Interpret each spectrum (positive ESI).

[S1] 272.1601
(86.0965 36) (116.0706 999) [C5H10NO2+] (127.0865 109) [C6H11N2O+] (129.1022 416) [C6H13N2O+] (155.0816 74) [C7H11N2O2+] (157.0973 71) [C7H13N2O2+] (173.0922 40) (215.1393 36) (272.1597 30) [C12H22N3O4+ (precursor)]
ID: Ion formula probably C12H22N3O4+. Retention 0.7 min.

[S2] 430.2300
(86.0601 240) [C4H8NO+] (86.0965 354) [C5H12N+] (127.0866 883) [C6H11N2O+] (143.0815 40) [C6H11N2O2+] (143.1179 37) (147.0765 50) [C5H11N2O3+] (155.0815 999) [C7H11N2O2+] (159.1128 212) [C7H15N2O2+] (171.0765 89) [C7H11N2O3+] (171.1128 37) (183.1495 51) [C10H19N2O+] (187.1077 574) [C8H15N2O3+] (189.0869 410) [C7H13N2O4+] (226.1190 43) [C10H16N3O3+] (240.1709 90) [C12H22N3O2+] (244.1291 645) [C10H18N3O4+] (260.1240 201) [C10H18N3O5+] (268.1653 107) [C13H22N3O3+] (317.1455 61) [C12H21N4O6+] (325.1864 53) [C15H25N4O4+] (412.2195 58) [C18H30N5O6+] (430.2315 189) [C18H32N5O7+ (precursor)]
ID: Likely formula C18H31N5O7 ([M+H]+, ion C18H32N5O7+). Retention 0.7 min.

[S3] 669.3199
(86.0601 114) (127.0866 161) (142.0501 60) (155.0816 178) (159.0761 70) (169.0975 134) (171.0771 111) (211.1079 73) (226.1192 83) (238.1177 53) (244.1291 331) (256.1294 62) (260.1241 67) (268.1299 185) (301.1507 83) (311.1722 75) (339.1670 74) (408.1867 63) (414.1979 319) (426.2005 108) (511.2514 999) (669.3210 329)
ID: Fragments with one fitting formula: 159.0761 C6H11N2O3+, 142.0501 C6H8NO3+, 86.0601 C4H8NO+. Formula: undetermined. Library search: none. Retention 0.7 min.

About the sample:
Organism or sample type: Pseudomonas sp. 1606
MS platform: Q Exactive
Preparation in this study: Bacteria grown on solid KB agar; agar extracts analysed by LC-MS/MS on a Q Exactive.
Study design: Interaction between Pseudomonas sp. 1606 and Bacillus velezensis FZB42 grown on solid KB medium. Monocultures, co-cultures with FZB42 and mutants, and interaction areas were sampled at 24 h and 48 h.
This injection: time: 48 h
Dataset: Pseud Bac interaction
